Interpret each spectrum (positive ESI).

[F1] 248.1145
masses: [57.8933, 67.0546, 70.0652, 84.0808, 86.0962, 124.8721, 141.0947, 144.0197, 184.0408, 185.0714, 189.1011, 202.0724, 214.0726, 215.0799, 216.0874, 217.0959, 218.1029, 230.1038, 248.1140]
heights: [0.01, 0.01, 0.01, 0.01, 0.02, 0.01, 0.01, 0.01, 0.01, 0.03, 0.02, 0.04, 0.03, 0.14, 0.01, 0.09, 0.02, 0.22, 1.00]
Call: Ion C11H14N5O2+, likely [M+H]+ of C11H13N5O2; structure open. Eluted at 3.0 min.
Ranked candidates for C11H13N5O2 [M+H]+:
17% CC(CO)c1cn2c3nc[nH]c3c(=O)n(C)c2n1 (in silico)
83% not listed
Fragment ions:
248.1140 precursor
230.1038 C11H12N5O+ (loss of H2O)
218.1029 C10H12N5O+ (loss of CH2O)
217.0959 C10H11N5O+•
216.0874 C10H10N5O+ (loss of CH4O)
215.0799 C10H9N5O+•
214.0726 C10H8N5O+ (loss of CH6O)
202.0724 C9H8N5O+ (loss of C2H6O)
84.0808 C5H10N+
70.0652 C4H8N+

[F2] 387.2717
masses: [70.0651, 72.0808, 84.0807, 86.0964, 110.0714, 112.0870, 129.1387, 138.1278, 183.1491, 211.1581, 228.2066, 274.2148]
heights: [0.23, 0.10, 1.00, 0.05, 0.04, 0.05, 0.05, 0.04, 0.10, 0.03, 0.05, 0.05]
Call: Tentative composition C17H35N6O4+. Eluted at 3.0 min.
Fragment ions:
228.2066 C12H26N3O+
183.1491 C10H19N2O+
129.1387 C7H17N2+
112.0870 C5H10N3+
110.0714 C5H8N3+
86.0964 C5H12N+
84.0807 C5H10N+
72.0808 C4H10N+
70.0651 C4H8N+

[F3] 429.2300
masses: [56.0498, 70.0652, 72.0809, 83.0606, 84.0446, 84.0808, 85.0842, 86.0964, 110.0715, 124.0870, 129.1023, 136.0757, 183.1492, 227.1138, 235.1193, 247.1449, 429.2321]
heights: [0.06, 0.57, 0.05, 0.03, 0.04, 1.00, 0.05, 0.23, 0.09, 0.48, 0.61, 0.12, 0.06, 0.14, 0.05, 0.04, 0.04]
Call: Small ions: 136.0757 C8H10NO+, 129.1023 C6H13N2O+, 124.0870 C6H10N3+, 110.0715 C5H8N3+, 86.0964 C5H12N+, 84.0808 C5H10N+, 72.0809 C4H10N+, 70.0652 C4H8N+, 56.0498 C3H6N+. Eluted at 3.1 min.

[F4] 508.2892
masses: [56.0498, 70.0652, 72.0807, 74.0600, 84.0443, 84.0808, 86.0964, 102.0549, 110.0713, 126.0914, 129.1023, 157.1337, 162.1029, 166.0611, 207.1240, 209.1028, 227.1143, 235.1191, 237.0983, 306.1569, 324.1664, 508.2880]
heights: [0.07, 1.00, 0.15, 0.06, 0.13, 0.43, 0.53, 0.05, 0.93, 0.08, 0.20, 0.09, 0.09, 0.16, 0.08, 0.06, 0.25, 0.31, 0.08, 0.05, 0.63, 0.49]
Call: Ion C23H38N7O6+, likely [M+H]+ of C23H37N7O6; structure open. Likely class: Polypeptides. Eluted at 3.2 min.
Ranked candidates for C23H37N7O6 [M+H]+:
30% CC(C)CC(NC(=O)C(C)N)C(=O)N1CCCC1C(=O)NC(Cc1c[nH]cn1)C(=O)NC(C)C(=O)O
7% CCC(C)C(NC(=O)C(C)N)C(=O)N1CCCC1C(=O)NC(Cc1cnc[nH]1)C(=O)NC(C)C(=O)O (in silico)
63% not listed
Fragment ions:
508.2880 precursor
324.1664 C14H22N5O4+
306.1569 C14H20N5O3+
237.0983 C10H13N4O3+
235.1191 C11H15N4O2+
227.1143 C9H15N4O3+
207.1240 C10H15N4O+
166.0611 C7H8N3O2+
162.1029 C9H12N3+
157.1337 C8H17N2O+
129.1023 C6H13N2O+
126.0914 C7H12NO+
110.0713 C5H8N3+
102.0549 C4H8NO2+
86.0964 C5H12N+
84.0808 C5H10N+
84.0443 C4H6NO+
74.0600 C3H8NO+
72.0807 C4H10N+
70.0652 C4H8N+
56.0498 C3H6N+

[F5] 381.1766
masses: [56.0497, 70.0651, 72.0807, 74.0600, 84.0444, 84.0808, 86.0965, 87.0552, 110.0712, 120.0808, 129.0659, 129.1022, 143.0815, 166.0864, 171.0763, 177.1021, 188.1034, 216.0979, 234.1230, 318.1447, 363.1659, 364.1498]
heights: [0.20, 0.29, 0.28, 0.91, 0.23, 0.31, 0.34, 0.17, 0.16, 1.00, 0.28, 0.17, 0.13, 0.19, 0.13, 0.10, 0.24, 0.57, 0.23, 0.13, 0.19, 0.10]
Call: Likely Asn-Thr-Phe, CC(O)C(NC(=O)C(N)CC(N)=O)C(=O)NC(Cc1ccccc1)C(=O)O or a close isomer (C17H24N4O6, [M+H]+). Eluted at 3.2 min.
Ranked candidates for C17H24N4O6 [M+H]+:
71% Asn-Thr-Phe, CC(O)C(NC(=O)C(N)CC(N)=O)C(=O)NC(Cc1ccccc1)C(=O)O
29% not listed
Fragment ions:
364.1498 C17H22N3O6+ (loss of NH3)
363.1659 C17H23N4O5+ (loss of H2O)
318.1447 C16H20N3O4+ (loss of CH5NO2)
234.1230 C12H16N3O2+
216.0979 C8H14N3O4+
188.1034 C7H14N3O3+
177.1021 C10H13N2O+
171.0763 C7H11N2O3+
166.0864 C9H12NO2+
143.0815 C6H11N2O2+
129.1022 C6H13N2O+
129.0659 C5H9N2O2+
120.0808 C8H10N+
110.0712 C5H8N3+
87.0552 C3H7N2O+
86.0965 C5H12N+
84.0808 C5H10N+
84.0444 C4H6NO+
74.0600 C3H8NO+
72.0807 C4H10N+
70.0651 C4H8N+
56.0497 C3H6N+

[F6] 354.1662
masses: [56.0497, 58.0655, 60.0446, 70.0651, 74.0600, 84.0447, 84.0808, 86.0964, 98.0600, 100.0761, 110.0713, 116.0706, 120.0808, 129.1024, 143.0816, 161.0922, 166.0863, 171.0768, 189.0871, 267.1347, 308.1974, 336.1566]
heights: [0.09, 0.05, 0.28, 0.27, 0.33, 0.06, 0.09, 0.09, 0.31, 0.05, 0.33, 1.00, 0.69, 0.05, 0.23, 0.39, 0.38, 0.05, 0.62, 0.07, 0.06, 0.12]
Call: Likely Ser-Thr-Phe, CC(O)C(NC(=O)C(N)CO)C(=O)NC(Cc1ccccc1)C(=O)O or a close isomer (C16H23N3O6, [M+H]+). Eluted at 3.3 min.
Ranked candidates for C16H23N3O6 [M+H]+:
73% Ser-Thr-Phe, CC(O)C(NC(=O)C(N)CO)C(=O)NC(Cc1ccccc1)C(=O)O
27% not listed
Fragment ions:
336.1566 C16H22N3O5+ (loss of H2O)
267.1347 C13H19N2O4+ (loss of C3H5NO2)
189.0871 C7H13N2O4+
171.0768 C7H11N2O3+
166.0863 C9H12NO2+
161.0922 C6H13N2O3+
143.0816 C6H11N2O2+
129.1024 C6H13N2O+
120.0808 C8H10N+
116.0706 C5H10NO2+
110.0713 C5H8N3+
100.0761 C5H10NO+
98.0600 C5H8NO+
86.0964 C5H12N+
84.0808 C5H10N+
84.0447 C4H6NO+
74.0600 C3H8NO+
70.0651 C4H8N+
60.0446 C2H6NO+
58.0655 C3H8N+
56.0497 C3H6N+

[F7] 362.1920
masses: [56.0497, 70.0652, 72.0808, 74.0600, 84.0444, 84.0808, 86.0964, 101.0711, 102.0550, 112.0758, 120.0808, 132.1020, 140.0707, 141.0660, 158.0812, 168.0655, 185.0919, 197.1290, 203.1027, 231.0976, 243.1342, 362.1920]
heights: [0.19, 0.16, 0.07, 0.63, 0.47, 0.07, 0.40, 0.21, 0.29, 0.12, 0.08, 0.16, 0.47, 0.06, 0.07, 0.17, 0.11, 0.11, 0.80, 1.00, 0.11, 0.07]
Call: [M+H]+ of C15H27N3O7; a weak lead is Thr-Glu-Ile, CCC(C)C(NC(=O)C(CCC(=O)O)NC(=O)C(N)C(C)O)C(=O)O or something close to it. Eluted at 3.3 min.
Ranked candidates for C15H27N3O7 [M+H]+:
25% Thr-Glu-Leu, CC(C)CC(NC(=O)C(CCC(=O)O)NC(=O)C(N)C(C)O)C(=O)O
9% Thr-Glu-Ile, CCC(C)C(NC(=O)C(CCC(=O)O)NC(=O)C(N)C(C)O)C(=O)O
66% not listed
Fragment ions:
362.1920 precursor
243.1342 C11H19N2O4+
231.0976 C9H15N2O5+
203.1027 C8H15N2O4+
197.1290 C10H17N2O2+
185.0919 C8H13N2O3+
168.0655 C8H10NO3+
158.0812 C7H12NO3+
141.0660 C6H9N2O2+
140.0707 C7H10NO2+
132.1020 C6H14NO2+
120.0808 C8H10N+
112.0758 C6H10NO+
102.0550 C4H8NO2+
101.0711 C4H9N2O+
86.0964 C5H12N+
84.0808 C5H10N+
84.0444 C4H6NO+
74.0600 C3H8NO+
72.0808 C4H10N+
70.0652 C4H8N+
56.0497 C3H6N+

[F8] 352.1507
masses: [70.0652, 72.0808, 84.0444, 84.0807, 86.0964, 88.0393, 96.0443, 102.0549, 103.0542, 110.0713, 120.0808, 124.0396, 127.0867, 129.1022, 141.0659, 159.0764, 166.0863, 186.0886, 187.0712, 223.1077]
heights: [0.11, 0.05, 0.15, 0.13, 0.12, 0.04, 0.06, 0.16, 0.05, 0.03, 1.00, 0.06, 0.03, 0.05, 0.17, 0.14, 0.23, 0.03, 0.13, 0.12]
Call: [M+H]+ of C16H21N3O6; a weak lead is Ala-Asp-Phe, CC(N)C(=O)NC(CC(=O)O)C(=O)NC(Cc1ccccc1)C(=O)O or something close to it. Eluted at 3.3 min.
Ranked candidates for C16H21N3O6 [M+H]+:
64% Ala-Asp-Phe, CC(N)C(=O)NC(CC(=O)O)C(=O)NC(Cc1ccccc1)C(=O)O
36% not listed
Fragment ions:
223.1077 C11H15N2O3+
187.0712 C7H11N2O4+
166.0863 C9H12NO2+
159.0764 C6H11N2O3+
141.0659 C6H9N2O2+
129.1022 C6H13N2O+
124.0396 C6H6NO2+
120.0808 C8H10N+
103.0542 C8H7+
102.0549 C4H8NO2+
96.0443 C5H6NO+
88.0393 C3H6NO2+
86.0964 C5H12N+
84.0807 C5H10N+
84.0444 C4H6NO+
72.0808 C4H10N+
70.0652 C4H8N+

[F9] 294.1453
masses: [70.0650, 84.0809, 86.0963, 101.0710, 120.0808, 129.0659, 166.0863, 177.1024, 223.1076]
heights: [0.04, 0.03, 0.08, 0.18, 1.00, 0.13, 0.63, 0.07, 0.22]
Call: Likely Ala-Gly-Phe, CC(N)C(=O)NCC(=O)NC(Cc1ccccc1)C(=O)O or a close isomer (C14H19N3O4, [M+H]+). Eluted at 3.3 min.
Ranked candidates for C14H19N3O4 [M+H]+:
75% Ala-Gly-Phe, CC(N)C(=O)NCC(=O)NC(Cc1ccccc1)C(=O)O
25% not listed
Fragment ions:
223.1076 C11H15N2O3+ (loss of C3H5NO)
177.1024 C10H13N2O+
166.0863 C9H12NO2+
129.0659 C5H9N2O2+
120.0808 C8H10N+
101.0710 C4H9N2O+
86.0963 C5H12N+

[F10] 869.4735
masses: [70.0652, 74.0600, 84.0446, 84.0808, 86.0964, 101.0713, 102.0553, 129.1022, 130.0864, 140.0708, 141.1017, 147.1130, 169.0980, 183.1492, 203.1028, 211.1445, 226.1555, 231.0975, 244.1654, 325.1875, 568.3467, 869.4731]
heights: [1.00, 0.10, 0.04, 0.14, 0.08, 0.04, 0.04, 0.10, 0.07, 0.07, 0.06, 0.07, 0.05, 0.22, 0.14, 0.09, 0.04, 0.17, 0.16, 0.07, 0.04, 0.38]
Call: [M+H]+ of C38H64N10O13; a weak lead is CC(C)CC(NC(=O)C1CCCN1C(=O)C(C)NC(=O)C(CCC(=O)O)NC(=O)C(N)C(C)O)C(=O)NC(CC(N)=O)C(=O)N1CCCC1C(=O)NC(CCCCN)C(=O)O or something close to it. Likely class: Polypeptides. Eluted at 3.3 min.
Ranked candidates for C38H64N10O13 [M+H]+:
35% CC(C)CC(NC(=O)C1CCCN1C(=O)C(C)NC(=O)C(CCC(=O)O)NC(=O)C(N)C(C)O)C(=O)NC(CC(N)=O)C(=O)N1CCCC1C(=O)NC(CCCCN)C(=O)O
3% CCC(C)C(NC(=O)C1CCCN1C(=O)C(C)NC(=O)C(CCC(=O)O)NC(=O)C(N)C(C)O)C(=O)NC(CC(N)=O)C(=O)N1CCCC1C(=O)NC(CCCCN)C(=O)O (in silico)
62% not listed
Fragment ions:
869.4731 precursor
244.1654 C11H22N3O3+
231.0975 C9H15N2O5+
211.1445 C11H19N2O2+
203.1028 C8H15N2O4+
183.1492 C10H19N2O+
169.0980 C8H13N2O2+
147.1130 C6H15N2O2+
141.1017 C7H13N2O+
140.0708 C7H10NO2+
130.0864 C6H12NO2+
129.1022 C6H13N2O+
86.0964 C5H12N+
84.0808 C5H10N+
74.0600 C3H8NO+
70.0652 C4H8N+

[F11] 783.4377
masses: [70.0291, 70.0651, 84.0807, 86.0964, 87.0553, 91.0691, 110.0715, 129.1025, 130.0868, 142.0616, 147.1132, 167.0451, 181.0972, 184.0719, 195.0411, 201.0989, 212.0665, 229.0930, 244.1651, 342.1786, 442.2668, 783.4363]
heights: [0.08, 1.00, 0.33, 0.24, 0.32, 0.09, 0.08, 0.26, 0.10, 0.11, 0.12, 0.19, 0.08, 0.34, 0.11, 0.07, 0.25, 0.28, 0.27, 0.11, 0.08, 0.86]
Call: Small ions: 147.1132 C6H15N2O2+, 130.0868 C6H12NO2+, 129.1025 C6H13N2O+, 110.0715 C5H8N3+, 87.0553 C3H7N2O+, 86.0964 C5H12N+, 84.0807 C5H10N+, 70.0651 C4H8N+, 70.0291 C3H4NO+. Eluted at 3.3 min.

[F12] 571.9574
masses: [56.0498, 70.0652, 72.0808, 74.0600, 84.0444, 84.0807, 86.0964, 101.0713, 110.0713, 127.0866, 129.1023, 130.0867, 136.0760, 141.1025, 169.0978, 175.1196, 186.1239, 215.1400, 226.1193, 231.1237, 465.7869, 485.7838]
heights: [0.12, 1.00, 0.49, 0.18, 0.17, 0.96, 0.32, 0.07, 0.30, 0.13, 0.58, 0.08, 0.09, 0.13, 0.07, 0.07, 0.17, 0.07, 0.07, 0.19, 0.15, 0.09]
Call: Small ions: 141.1025 C7H13N2O+, 136.0760 C8H10NO+, 130.0867 C6H12NO2+, 129.1023 C6H13N2O+, 127.0866 C6H11N2O+, 110.0713 C5H8N3+, 101.0713 C4H9N2O+, 86.0964 C5H12N+, 84.0807 C5H10N+, 84.0444 C4H6NO+, 74.0600 C3H8NO+, 72.0808 C4H10N+, 70.0652 C4H8N+, 56.0498 C3H6N+. Eluted at 3.3 min.

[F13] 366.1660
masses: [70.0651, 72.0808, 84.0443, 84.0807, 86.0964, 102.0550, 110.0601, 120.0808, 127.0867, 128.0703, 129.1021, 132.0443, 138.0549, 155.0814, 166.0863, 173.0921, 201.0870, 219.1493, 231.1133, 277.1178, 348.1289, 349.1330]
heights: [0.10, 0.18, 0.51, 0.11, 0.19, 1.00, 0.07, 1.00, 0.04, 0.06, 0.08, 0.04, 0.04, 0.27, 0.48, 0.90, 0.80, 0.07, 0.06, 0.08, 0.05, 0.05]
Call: [M+H]+ of C17H23N3O6; a weak lead is Glu-Ala-Phe, CC(NC(=O)C(N)CCC(=O)O)C(=O)NC(Cc1ccccc1)C(=O)O or something close to it. Eluted at 3.4 min.
Ranked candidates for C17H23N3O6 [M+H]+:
19% Glu-Ala-Phe, CC(NC(=O)C(N)CCC(=O)O)C(=O)NC(Cc1ccccc1)C(=O)O
9% Ala-Glu-Phe, CC(N)C(=O)NC(CCC(=O)O)C(=O)NC(Cc1ccccc1)C(=O)O
72% not listed
Fragment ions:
277.1178 C14H17N2O4+ (loss of C3H7NO2)
231.1133 C13H15N2O2+
219.1493 C13H19N2O+
201.0870 C8H13N2O4+
173.0921 C7H13N2O3+
166.0863 C9H12NO2+
155.0814 C7H11N2O2+
138.0549 C7H8NO2+
132.0443 C8H6NO+
129.1021 C6H13N2O+
128.0703 C6H10NO2+
127.0867 C6H11N2O+
120.0808 C8H10N+
110.0601 C6H8NO+
102.0550 C4H8NO2+
86.0964 C5H12N+
84.0807 C5H10N+
84.0443 C4H6NO+
72.0808 C4H10N+
70.0651 C4H8N+

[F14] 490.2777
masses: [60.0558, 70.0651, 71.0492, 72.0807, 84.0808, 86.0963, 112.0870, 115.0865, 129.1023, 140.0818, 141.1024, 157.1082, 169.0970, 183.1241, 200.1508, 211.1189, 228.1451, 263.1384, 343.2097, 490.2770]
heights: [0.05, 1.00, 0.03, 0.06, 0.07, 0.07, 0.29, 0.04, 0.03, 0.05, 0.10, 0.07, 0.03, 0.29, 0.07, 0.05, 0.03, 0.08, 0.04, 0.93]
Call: Small ions: 157.1082 C6H13N4O+, 141.1024 C7H13N2O+, 112.0870 C5H10N3+, 86.0963 C5H12N+, 84.0808 C5H10N+, 72.0807 C4H10N+, 70.0651 C4H8N+. Ranked ion formulas (unconfirmed): C23H36N7O5+ (100% of fragment height). Eluted at 3.4 min.

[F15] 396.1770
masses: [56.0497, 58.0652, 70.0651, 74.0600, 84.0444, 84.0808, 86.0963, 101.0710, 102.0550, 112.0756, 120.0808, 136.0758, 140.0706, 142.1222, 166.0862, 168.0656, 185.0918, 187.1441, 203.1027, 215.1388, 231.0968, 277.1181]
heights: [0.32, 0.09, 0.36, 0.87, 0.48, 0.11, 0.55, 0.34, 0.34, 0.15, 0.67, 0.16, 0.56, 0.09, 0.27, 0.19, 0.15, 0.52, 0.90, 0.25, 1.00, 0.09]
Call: [M+H]+ of C18H25N3O7; a weak lead is Thr-Glu-Phe, CC(O)C(N)C(=O)NC(CCC(=O)O)C(=O)NC(Cc1ccccc1)C(=O)O or something close to it. Eluted at 3.4 min.
Ranked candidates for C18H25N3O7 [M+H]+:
66% Thr-Glu-Phe, CC(O)C(N)C(=O)NC(CCC(=O)O)C(=O)NC(Cc1ccccc1)C(=O)O
7% Glu-Thr-Phe, CC(O)C(NC(=O)C(N)CCC(=O)O)C(=O)NC(Cc1ccccc1)C(=O)O
27% not listed
Fragment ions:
277.1181 C14H17N2O4+
231.0968 C9H15N2O5+
215.1388 C10H19N2O3+
203.1027 C8H15N2O4+
187.1441 C9H19N2O2+
185.0918 C8H13N2O3+
168.0656 C8H10NO3+
166.0862 C9H12NO2+
142.1222 C8H16NO+
140.0706 C7H10NO2+
136.0758 C8H10NO+
120.0808 C8H10N+
112.0756 C6H10NO+
102.0550 C4H8NO2+
101.0710 C4H9N2O+
86.0963 C5H12N+
84.0808 C5H10N+
84.0444 C4H6NO+
74.0600 C3H8NO+
70.0651 C4H8N+
58.0652 C3H8N+
56.0497 C3H6N+

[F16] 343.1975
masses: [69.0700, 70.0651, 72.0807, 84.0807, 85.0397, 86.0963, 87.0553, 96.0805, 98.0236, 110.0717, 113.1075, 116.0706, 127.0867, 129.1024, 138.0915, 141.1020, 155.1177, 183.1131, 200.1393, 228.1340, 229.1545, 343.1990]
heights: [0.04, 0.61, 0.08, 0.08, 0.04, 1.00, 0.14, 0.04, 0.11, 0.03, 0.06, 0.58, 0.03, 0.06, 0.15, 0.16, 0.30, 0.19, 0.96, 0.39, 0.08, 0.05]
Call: [M+H]+ of C15H26N4O5; a weak lead is Asn-Leu-Pro, CC(C)CC(NC(=O)C(N)CC(N)=O)C(=O)N1CCCC1C(=O)O or something close to it. Eluted at 3.5 min.
Ranked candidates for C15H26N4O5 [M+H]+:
27% Asn-Ile-Pro, CCC(C)C(NC(=O)C(N)CC(N)=O)C(=O)N1CCCC1C(=O)O
9% Asn-Leu-Pro, CC(C)CC(NC(=O)C(N)CC(N)=O)C(=O)N1CCCC1C(=O)O
64% not listed
Fragment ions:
343.1990 precursor
229.1545 C11H21N2O3+
228.1340 C10H18N3O3+
200.1393 C9H18N3O2+
183.1131 C9H15N2O2+
155.1177 C8H15N2O+
141.1020 C7H13N2O+
138.0915 C8H12NO+
129.1024 C6H13N2O+
116.0706 C5H10NO2+
113.1075 C6H13N2+
98.0236 C4H4NO2+
87.0553 C3H7N2O+
86.0963 C5H12N+
84.0807 C5H10N+
72.0807 C4H10N+
70.0651 C4H8N+
69.0700 C5H9+

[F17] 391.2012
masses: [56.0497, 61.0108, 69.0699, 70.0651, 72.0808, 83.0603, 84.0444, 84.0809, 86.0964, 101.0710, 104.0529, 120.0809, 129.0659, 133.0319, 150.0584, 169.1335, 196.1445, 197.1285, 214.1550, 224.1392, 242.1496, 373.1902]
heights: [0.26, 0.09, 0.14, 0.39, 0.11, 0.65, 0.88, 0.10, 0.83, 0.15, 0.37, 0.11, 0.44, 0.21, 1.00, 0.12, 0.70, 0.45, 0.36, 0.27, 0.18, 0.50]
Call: [M+H]+ of C16H30N4O5S; a weak lead is Gln-Leu-Met, CSCCC(NC(=O)C(CC(C)C)NC(=O)C(N)CCC(N)=O)C(=O)O or something close to it. Eluted at 3.5 min.
Ranked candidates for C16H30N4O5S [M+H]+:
18% Gln-Leu-Met, CSCCC(NC(=O)C(CC(C)C)NC(=O)C(N)CCC(N)=O)C(=O)O
14% Gln-Ile-Met, CCC(C)C(NC(=O)C(N)CCC(N)=O)C(=O)NC(CCSC)C(=O)O
68% not listed
Fragment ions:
373.1902 C16H29N4O4S+ (loss of H2O)
242.1496 C11H20N3O3+
224.1392 C11H18N3O2+
214.1550 C10H20N3O2+
197.1285 C10H17N2O2+
196.1445 C10H18N3O+
169.1335 C9H17N2O+
150.0584 C5H12NO2S+
133.0319 C5H9O2S+
129.0659 C5H9N2O2+
120.0809 C8H10N+
104.0529 C4H10NS+
101.0710 C4H9N2O+
86.0964 C5H12N+
84.0809 C5H10N+
84.0444 C4H6NO+
83.0603 C4H7N2+
72.0808 C4H10N+
70.0651 C4H8N+
69.0699 C5H9+
61.0108 C2H5S+
56.0497 C3H6N+

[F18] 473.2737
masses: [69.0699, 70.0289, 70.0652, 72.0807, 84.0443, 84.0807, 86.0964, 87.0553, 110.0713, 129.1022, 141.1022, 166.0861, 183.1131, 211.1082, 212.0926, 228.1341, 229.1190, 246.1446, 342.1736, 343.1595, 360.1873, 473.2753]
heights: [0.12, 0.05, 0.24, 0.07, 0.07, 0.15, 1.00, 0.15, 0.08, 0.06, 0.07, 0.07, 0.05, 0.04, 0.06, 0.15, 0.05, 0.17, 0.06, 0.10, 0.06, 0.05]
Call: [M+H]+ of C20H36N6O7; a weak lead is CCC(C)C(NC(=O)C(CC(C)C)NC(=O)C(N)CC(N)=O)C(=O)NC(CC(N)=O)C(=O)O or something close to it. Likely class: Polypeptides. Eluted at 3.5 min.
Fragment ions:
473.2753 precursor
360.1873 C14H26N5O6+
246.1446 C10H20N3O4+
228.1341 C10H18N3O3+
183.1131 C9H15N2O2+
166.0861 C9H12NO2+
141.1022 C7H13N2O+
129.1022 C6H13N2O+
110.0713 C5H8N3+
87.0553 C3H7N2O+
86.0964 C5H12N+
84.0807 C5H10N+
84.0443 C4H6NO+
72.0807 C4H10N+
70.0652 C4H8N+
70.0289 C3H4NO+
69.0699 C5H9+

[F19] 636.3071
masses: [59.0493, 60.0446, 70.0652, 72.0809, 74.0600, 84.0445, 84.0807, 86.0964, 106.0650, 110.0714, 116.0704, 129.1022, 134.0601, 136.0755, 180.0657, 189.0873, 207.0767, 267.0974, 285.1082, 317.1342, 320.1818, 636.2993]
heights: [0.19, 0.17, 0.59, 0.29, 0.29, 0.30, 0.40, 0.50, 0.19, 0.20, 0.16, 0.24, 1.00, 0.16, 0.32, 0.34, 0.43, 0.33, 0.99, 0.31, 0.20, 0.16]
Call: Small ions: 136.0755 C8H10NO+, 129.1022 C6H13N2O+, 116.0704 C5H10NO2+, 110.0714 C5H8N3+, 106.0650 C7H8N+, 86.0964 C5H12N+, 84.0807 C5H10N+, 84.0445 C4H6NO+, 74.0600 C3H8NO+, 72.0809 C4H10N+, 70.0652 C4H8N+, 60.0446 C2H6NO+, 59.0493 C3H7O+. Ranked ion formulas (unconfirmed): C38H42N3O6+ (95% of fragment height). Eluted at 3.5 min.

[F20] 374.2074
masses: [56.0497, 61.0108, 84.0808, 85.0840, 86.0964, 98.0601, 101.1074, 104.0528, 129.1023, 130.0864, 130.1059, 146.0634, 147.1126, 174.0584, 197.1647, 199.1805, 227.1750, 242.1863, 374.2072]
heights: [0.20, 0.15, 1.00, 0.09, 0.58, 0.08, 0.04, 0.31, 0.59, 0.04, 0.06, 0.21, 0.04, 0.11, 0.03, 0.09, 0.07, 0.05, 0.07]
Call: Small ions: 129.1023 C6H13N2O+, 98.0601 C5H8NO+, 86.0964 C5H12N+, 84.0808 C5H10N+, 56.0497 C3H6N+. Ranked ion formulas (unconfirmed): C20H28N3O4+ (69% of fragment height). Eluted at 3.5 min.

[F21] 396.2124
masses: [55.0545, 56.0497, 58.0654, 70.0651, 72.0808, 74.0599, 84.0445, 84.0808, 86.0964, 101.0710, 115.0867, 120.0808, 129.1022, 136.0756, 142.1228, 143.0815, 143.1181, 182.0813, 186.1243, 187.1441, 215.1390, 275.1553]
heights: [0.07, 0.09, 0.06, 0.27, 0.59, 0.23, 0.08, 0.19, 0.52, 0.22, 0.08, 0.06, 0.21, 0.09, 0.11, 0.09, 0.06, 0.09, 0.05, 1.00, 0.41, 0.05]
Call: Ion C19H30N3O6+, likely [M+H]+ of C19H29N3O6; structure open. Eluted at 3.5 min.
Ranked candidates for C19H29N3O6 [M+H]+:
8% Leu-Thr-Tyr, CC(C)CC(N)C(=O)NC(C(=O)NC(Cc1ccc(O)cc1)C(=O)O)C(C)O
3% Thr-Leu-Tyr, CC(C)CC(NC(=O)C(N)C(C)O)C(=O)NC(Cc1ccc(O)cc1)C(=O)O
89% not listed
Fragment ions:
215.1390 C10H19N2O3+
187.1441 C9H19N2O2+
186.1243 C8H16N3O2+
182.0813 C9H12NO3+
143.1181 C7H15N2O+
143.0815 C6H11N2O2+
142.1228 C8H16NO+
136.0756 C8H10NO+
129.1022 C6H13N2O+
120.0808 C8H10N+
115.0867 C5H11N2O+
101.0710 C4H9N2O+
86.0964 C5H12N+
84.0808 C5H10N+
84.0445 C4H6NO+
74.0599 C3H8NO+
72.0808 C4H10N+
70.0651 C4H8N+
58.0654 C3H8N+
56.0497 C3H6N+
55.0545 C4H7+

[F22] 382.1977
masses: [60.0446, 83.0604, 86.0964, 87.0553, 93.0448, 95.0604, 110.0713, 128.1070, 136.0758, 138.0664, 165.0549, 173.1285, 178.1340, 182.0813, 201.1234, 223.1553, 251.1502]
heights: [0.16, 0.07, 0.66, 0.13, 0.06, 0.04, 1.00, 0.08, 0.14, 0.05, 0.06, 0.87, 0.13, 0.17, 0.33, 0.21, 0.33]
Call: Ion C18H28N3O6+, likely [M+H]+ of C18H27N3O6; structure open. Eluted at 3.5 min.
Ranked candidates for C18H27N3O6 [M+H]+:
6% Ser-Ile-Tyr, CCC(C)C(NC(=O)C(N)CO)C(=O)NC(Cc1ccc(O)cc1)C(=O)O
6% Ser-Leu-Tyr, CC(C)CC(NC(=O)C(N)CO)C(=O)NC(Cc1ccc(O)cc1)C(=O)O
88% not listed
Fragment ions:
201.1234 C9H17N2O3+
182.0813 C9H12NO3+
178.1340 C10H16N3+
173.1285 C8H17N2O2+
165.0549 C9H9O3+
138.0664 C6H8N3O+
136.0758 C8H10NO+
128.1070 C7H14NO+
110.0713 C5H8N3+
95.0604 C5H7N2+
93.0448 C5H5N2+
87.0553 C3H7N2O+
86.0964 C5H12N+
83.0604 C4H7N2+
60.0446 C2H6NO+

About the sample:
Sample origin: Mus musculus
Acquired on: Q Exactive
Sample metadata: material: cecum; extract: 70% methanol
Study: BAAT knockout mouse metabolome
